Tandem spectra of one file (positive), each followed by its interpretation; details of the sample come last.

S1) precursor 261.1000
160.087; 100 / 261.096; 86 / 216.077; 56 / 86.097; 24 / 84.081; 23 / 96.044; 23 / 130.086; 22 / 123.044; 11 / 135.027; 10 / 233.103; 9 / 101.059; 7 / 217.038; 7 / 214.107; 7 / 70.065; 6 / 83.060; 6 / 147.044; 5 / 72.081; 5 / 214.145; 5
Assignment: Low-mass fragments fit 160.087 C9H10N3+, 130.086 C6H12NO2+, 123.044 C7H7O2+, 101.059 C5H9O2+, 96.044 C5H6NO+, 86.097 C5H12N+, 84.081 C5H10N+, 83.060 C4H7N2+, 72.081 C4H10N+, 70.065 C4H8N+. Often a marker: 86.097 (leucine or isoleucine immonium), 84.081 (lysine or pipecolate immonium); isomers are possible. Retention 36 s.

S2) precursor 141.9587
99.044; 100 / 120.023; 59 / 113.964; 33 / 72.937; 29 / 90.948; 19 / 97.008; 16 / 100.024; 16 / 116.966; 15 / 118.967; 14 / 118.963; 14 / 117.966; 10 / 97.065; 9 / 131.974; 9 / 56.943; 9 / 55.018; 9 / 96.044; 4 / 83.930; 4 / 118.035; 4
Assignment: Probably not a sample metabolite as such: iron adduct ion, FeC3H4NO2+. A better scan would help confirm this. (p = 0.95). Retention 37 s.

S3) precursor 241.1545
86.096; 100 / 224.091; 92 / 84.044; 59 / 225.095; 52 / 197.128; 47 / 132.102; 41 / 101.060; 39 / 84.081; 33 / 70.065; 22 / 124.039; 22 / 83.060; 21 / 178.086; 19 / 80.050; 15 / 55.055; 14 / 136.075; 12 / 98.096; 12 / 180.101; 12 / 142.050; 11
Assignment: Ion formula probably C12H21N2O3+. (p = 0.75). Retention 37 s.
Fragment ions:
55.055 C4H7+
70.065 C4H8N+
80.050 C5H6N+
83.060 C4H7N2+
84.044 C4H6NO+
84.081 C5H10N+
86.096 C5H12N+
98.096 C6H12N+
101.060 C5H9O2+
124.039 C6H6NO2+
132.102 C6H14NO2+
136.075 C8H10NO+
142.050 C6H8NO3+ loss of C6H13N
178.086 C10H12NO2+ loss of C2H9NO
180.101 C10H14NO2+ loss of C2H7NO
197.128 C10H17N2O2+ loss of C2H4O

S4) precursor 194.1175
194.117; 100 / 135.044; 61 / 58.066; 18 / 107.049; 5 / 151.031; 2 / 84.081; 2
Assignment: [M]+ of C11H16NO2; a weak lead is (4-carboxyphenyl)methyl-trimethylazanium, C[N+](C)(C)Cc1ccc(C(=O)O)cc1 or something close to it. (p = 0.52). Retention 37 s.
Candidates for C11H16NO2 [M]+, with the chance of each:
(4-carboxyphenyl)methyl-trimethylazanium, C[N+](C)(C)Cc1ccc(C(=O)O)cc1: 50%
(3-carboxyphenyl)methyl-trimethylazanium, C[N+](C)(C)Cc1cccc(C(=O)O)c1: 6%
not listed: 44%
Fragment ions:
58.066 C3H8N+
107.049 C7H7O+ loss of C4H9NO
135.044 C8H7O2+ loss of C3H9N
194.117 precursor

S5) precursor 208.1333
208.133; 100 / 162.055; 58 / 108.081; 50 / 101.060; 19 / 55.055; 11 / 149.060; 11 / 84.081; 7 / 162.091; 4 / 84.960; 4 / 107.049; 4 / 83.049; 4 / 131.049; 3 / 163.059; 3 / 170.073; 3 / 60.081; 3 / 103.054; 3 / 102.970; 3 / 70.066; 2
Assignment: Ion formula C12H18NO2+; adduct and structure open. (p = 1.00). Retention 37 s.
Fragment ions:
55.055 C4H7+
60.081 C3H10N+
70.066 C4H8N+
83.049 C5H7O+
84.081 C5H10N+
101.060 C5H9O2+
103.054 C8H7+
107.049 C7H7O+
108.081 C7H10N+
131.049 C9H7O+ loss of C3H11NO
149.060 C9H9O2+ loss of C3H9N
162.091 C10H12NO+ loss of C2H6O
208.133 precursor

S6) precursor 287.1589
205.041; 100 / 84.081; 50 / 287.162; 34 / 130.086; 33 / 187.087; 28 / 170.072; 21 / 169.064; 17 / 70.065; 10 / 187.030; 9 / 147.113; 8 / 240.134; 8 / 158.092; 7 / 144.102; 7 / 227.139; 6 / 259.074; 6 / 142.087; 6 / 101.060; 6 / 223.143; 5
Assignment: Ion formula probably C13H23N2O5+. A better scan would help confirm this. (p = 0.78). Retention 38 s.
Fragment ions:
70.065 C4H8N+
84.081 C5H10N+
101.060 C5H9O2+
130.086 C6H12NO2+
142.087 C7H12NO2+
144.102 C7H14NO2+
147.113 C6H15N2O2+
169.064 C12H9O+
170.072 C12H10O+•
187.087 C11H11N2O+
227.139 C11H19N2O3+ loss of C2H4O2
287.162 precursor

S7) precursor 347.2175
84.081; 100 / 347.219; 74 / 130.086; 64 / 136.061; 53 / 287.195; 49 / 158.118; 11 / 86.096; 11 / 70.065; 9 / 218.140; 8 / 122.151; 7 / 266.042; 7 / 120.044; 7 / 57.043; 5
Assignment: C16H31N2O6+; most likely C16H30N2O6 as [M+H]+. No structure assigned. Class: Carboxylic acids and derivatives. (p = 0.70). Retention 38 s.
Fragment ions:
70.065 C4H8N+
84.081 C5H10N+
86.096 C5H12N+
120.044 C7H6NO+
130.086 C6H12NO2+
136.061 C4H10NO4+
158.118 C8H16NO2+
218.140 C10H20NO4+
287.195 C14H27N2O4+ loss of C2H4O2
347.219 precursor

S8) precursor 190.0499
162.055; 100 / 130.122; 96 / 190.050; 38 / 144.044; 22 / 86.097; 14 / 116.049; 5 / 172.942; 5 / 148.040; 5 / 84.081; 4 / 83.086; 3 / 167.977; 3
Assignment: Tentatively Kynurenic acid, O=C(O)c1cc(=O)c2ccccc2[nH]1 (C10H7NO3, [M+H]+). Class: Quinolines and derivatives. (p = 0.66). Retention 39 s.
Candidates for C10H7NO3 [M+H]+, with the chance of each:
Kynurenic acid, O=C(O)c1cc(=O)c2ccccc2[nH]1: 66%
8-hydroxy-2-quinolinecarboxylic acid, O=C(O)c1ccc2cccc(O)c2n1: 5%
3-Hydroxyquinoline-2-carboxylic acid, O=C(O)c1nc2ccccc2cc1O: 3%
not listed: 26%
Fragment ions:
116.049 C8H6N+ loss of C2H2O3
144.044 C9H6NO+ loss of CH2O2
148.040 C8H6NO2+ loss of C2H2O
162.055 C9H8NO2+ loss of CO
190.050 precursor

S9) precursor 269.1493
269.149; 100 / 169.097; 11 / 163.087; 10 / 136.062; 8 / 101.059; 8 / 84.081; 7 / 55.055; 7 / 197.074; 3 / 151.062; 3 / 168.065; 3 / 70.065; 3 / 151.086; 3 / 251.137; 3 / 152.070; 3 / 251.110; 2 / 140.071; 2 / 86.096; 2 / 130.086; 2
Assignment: C13H21N2O4+; most likely C13H20N2O4 as [M+H]+. No structure assigned. A better scan would help confirm this. (p = 0.71). Retention 39 s.
Candidates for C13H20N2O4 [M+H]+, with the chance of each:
Cc1ncc(CO)c(CNC(C(=O)O)C(C)C)c1O: 34%
not listed: 66%
Fragment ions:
55.055 C4H7+
70.065 C4H8N+
84.081 C5H10N+
86.096 C5H12N+
101.059 C5H9O2+
130.086 C6H12NO2+
140.071 C7H10NO2+
151.062 C8H9NO2+•
151.086 C8H11N2O+
152.070 C8H10NO2+
163.087 C9H11N2O+
168.065 C8H10NO3+
169.097 C8H13N2O2+
269.149 precursor

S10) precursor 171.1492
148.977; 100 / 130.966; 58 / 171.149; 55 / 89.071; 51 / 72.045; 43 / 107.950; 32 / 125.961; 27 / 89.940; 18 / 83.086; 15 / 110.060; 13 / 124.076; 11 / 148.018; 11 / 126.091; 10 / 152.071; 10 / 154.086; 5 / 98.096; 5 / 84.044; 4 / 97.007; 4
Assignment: Ion formula probably C9H19N2O+. Much of the strong signal is not assigned to this ion. Retention 41 s.

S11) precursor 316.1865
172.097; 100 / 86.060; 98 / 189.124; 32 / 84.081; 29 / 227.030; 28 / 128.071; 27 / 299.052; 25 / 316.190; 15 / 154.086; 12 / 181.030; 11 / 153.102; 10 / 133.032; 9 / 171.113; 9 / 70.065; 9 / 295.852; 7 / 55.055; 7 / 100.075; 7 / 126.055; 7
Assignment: C14H26N3O5+; most likely C14H25N3O5 as [M+H]+. No structure assigned. A better scan would help confirm this. (p = 0.84). Retention 41 s.
Fragment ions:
55.055 C4H7+
70.065 C4H8N+
84.081 C5H10N+
86.060 C4H8NO+
100.075 C5H10NO+
126.055 C6H8NO2+
128.071 C6H10NO2+
153.102 C8H13N2O+
154.086 C8H12NO2+
171.113 C8H15N2O2+
172.097 C8H14NO3+
189.124 C8H17N2O3+
316.190 precursor

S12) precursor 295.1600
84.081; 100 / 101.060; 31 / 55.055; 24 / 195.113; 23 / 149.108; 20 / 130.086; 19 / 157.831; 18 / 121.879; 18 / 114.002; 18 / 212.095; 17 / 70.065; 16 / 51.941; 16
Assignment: Low-mass fragments fit 130.086 C6H12NO2+, 84.081 C5H10N+, 70.065 C4H8N+, 55.055 C4H7+. Often a marker: 84.081 (lysine or pipecolate immonium), 70.065 (proline immonium); isomers are possible. Retention 42 s.

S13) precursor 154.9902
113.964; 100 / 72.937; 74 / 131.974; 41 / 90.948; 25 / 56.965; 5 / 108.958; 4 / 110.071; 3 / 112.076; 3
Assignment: Likely inorganic or metal-containing ion. (p = 0.80). Retention 42 s.

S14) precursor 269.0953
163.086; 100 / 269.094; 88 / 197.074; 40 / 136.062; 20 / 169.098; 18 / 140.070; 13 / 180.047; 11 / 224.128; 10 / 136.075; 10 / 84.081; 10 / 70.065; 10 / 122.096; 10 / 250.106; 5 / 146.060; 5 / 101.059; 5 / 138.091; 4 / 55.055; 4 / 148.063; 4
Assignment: Candidate ion formulas, none certain: C12H17N2O3S+ (score 0.55, explains 79%). Top candidate: [M+H]+ of C12H16N2O3S. Assuming C12H17N2O3S+: peaks explained: 197.074 C9H13N2OS+, 180.047 C9H10NOS+, 169.098 C8H13N2O2+, 163.086 C9H11N2O+, 146.060 C9H8NO+, 140.070 C7H10NO2+, 138.091 C8H12NO+, 136.075 C8H10NO+, 122.096 C8H12N+, 101.059 C5H9O2+, 84.081 C5H10N+, 70.065 C4H8N+. Retention 42 s.

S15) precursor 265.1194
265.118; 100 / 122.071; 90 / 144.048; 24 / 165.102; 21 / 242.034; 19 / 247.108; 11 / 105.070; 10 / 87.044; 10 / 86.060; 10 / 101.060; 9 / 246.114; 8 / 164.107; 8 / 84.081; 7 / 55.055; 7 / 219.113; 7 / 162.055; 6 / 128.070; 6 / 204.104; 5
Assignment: Low-mass fragments fit 128.070 C6H10NO2+, 122.071 C6H8N3+, 105.070 C8H9+, 101.060 C5H9O2+, 87.044 C4H7O2+, 86.060 C4H8NO+, 84.081 C5H10N+, 55.055 C4H7+. Retention 42 s.

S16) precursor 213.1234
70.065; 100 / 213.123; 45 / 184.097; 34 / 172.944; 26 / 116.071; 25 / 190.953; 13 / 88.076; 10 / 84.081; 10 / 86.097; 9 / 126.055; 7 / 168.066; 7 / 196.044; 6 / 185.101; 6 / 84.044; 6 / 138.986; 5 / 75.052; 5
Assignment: C10H17N2O3+; most likely C10H16N2O3 as [M+H]+. No structure assigned. Class: Carboxylic acids and derivatives. (p = 0.72). Retention 43 s.
Candidates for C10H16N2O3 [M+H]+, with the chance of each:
Pro-Pro, O=C(O)C1CCCN1C(=O)C1CCCN1: 19%
not listed: 81%
Fragment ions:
70.065 C4H8N+
84.044 C4H6NO+
84.081 C5H10N+
86.097 C5H12N+
88.076 C4H10NO+
116.071 C5H10NO2+ loss of C5H7NO
126.055 C6H8NO2+ loss of C4H9NO
168.066 C8H10NO3+ loss of C2H7N
184.097 C9H14NO3+ loss of CH3N
213.123 precursor

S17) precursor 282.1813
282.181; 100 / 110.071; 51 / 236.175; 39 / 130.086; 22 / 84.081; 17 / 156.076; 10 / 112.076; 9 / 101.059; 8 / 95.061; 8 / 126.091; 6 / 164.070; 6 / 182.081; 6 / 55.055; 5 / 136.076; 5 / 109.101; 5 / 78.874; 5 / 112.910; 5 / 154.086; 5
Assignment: [M+H]+ of C14H23N3O3; probably 3-(1H-imidazol-5-yl)-2-(octanoylamino)propanoic acid, CCCCCCCC(=O)NC(Cc1cnc[nH]1)C(=O)O or a near isomer. Class: Carboxylic acids and derivatives. (p = 0.76). Retention 44 s.
Candidates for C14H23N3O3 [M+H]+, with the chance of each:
3-(1H-imidazol-5-yl)-2-(octanoylamino)propanoic acid, CCCCCCCC(=O)NC(Cc1cnc[nH]1)C(=O)O: 20%
not listed: 80%
Fragment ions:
55.055 C4H7+
84.081 C5H10N+
95.061 C5H7N2+
101.059 C5H9O2+
109.101 C8H13+
110.071 C5H8N3+
126.091 C7H12NO+
130.086 C6H12NO2+
136.076 C8H10NO+
154.086 C8H12NO2+
156.076 C6H10N3O2+
164.070 C9H10NO2+
182.081 C9H12NO3+
236.175 C13H22N3O+ loss of CH2O2
282.181 precursor

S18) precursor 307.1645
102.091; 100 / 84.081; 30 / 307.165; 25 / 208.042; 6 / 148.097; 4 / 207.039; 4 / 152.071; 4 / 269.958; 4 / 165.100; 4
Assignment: Ion formula probably C16H23N2O4+. Another ion of the same compound would help confirm this. (p = 0.68). Retention 44 s.
Fragment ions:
84.081 C5H10N+
102.091 C5H12NO+
148.097 C6H14NO3+
152.071 C8H10NO2+
307.165 precursor

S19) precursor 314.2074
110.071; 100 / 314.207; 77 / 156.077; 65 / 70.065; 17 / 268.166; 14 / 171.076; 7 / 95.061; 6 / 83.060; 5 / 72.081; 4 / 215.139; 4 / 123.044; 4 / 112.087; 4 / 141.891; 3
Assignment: C15H28N3O4+; most likely C15H27N3O4 as [M+H]+. No structure assigned. A better scan would help confirm this. (p = 0.75). Retention 45 s.
Fragment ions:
70.065 C4H8N+
72.081 C4H10N+
83.060 C4H7N2+
95.061 C5H7N2+
110.071 C5H8N3+
156.077 C6H10N3O2+
171.076 C7H11N2O3+
215.139 C10H19N2O3+ loss of C5H9NO
268.166 C13H22N3O3+ loss of C2H6O
314.207 precursor

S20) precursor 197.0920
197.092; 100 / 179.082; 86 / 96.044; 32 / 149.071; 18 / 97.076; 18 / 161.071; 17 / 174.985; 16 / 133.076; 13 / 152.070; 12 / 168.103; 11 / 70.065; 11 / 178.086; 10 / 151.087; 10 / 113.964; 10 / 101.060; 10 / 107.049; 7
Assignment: C9H13N2O3+; most likely C9H12N2O3 as [M+H]+. No structure assigned. A better scan would help confirm this. (p = 0.81). Retention 45 s.
Fragment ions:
70.065 C4H8N+
96.044 C5H6NO+
97.076 C5H9N2+
101.060 C5H9O2+ loss of C4H4N2O
107.049 C7H7O+ loss of C2H6N2O2
133.076 C8H9N2+ loss of CH2O2 + H2O
149.071 C8H9N2O+ loss of CH4O2
151.087 C8H11N2O+ loss of CH2O2
152.070 C8H10NO2+ loss of CH3NO
161.071 C9H9N2O+ loss of 2 H2O
179.082 C9H11N2O2+ loss of H2O
197.092 precursor

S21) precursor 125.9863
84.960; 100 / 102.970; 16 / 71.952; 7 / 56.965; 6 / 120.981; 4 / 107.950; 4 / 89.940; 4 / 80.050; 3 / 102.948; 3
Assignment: Probably not a sample metabolite as such: calcium adduct ion, CaC3H4NO2+. (p = 0.65). Retention 46 s.

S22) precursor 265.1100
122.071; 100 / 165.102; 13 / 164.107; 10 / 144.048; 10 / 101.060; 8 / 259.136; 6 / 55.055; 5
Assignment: Low-mass fragments fit 164.107 C10H14NO+, 122.071 C6H8N3+, 101.060 C5H9O2+, 55.055 C4H7+. Retention 47 s.

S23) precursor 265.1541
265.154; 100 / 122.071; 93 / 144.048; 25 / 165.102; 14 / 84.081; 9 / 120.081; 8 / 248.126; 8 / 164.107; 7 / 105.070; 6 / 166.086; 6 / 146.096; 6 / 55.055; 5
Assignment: Ion formula probably C14H21N2O3+. Another ion of the same compound would help confirm this. Retention 47 s.

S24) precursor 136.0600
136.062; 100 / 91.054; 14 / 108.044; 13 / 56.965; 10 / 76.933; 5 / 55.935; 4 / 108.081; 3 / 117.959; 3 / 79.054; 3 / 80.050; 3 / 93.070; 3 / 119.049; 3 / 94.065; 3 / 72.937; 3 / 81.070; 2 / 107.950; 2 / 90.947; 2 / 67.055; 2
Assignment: Ion formula probably C4H10NO4+. Possibly formed in the source. Retention 48 s.

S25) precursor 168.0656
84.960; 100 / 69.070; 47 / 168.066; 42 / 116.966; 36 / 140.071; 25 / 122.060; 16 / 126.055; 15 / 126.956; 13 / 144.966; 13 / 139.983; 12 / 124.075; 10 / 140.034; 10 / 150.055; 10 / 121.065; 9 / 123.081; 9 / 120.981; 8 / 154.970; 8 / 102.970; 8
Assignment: Ion formula C8H10NO3+; adduct and structure open. A better scan would help confirm this. Retention 49 s.

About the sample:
Source: Mus musculus
Acquired on: Q Exactive
Sample: method: C18 reverse phase, positive mode, Q Exactive; extract: methanol-water (1:1); material: stool; sleep: sleep deprivation; treatment: BBS (control); strain: C57BL/6N; time: surgery; latitude and longitude as deposited: 42.06 N, 87.67 W
Study: ONR Primary - Stool
Accession: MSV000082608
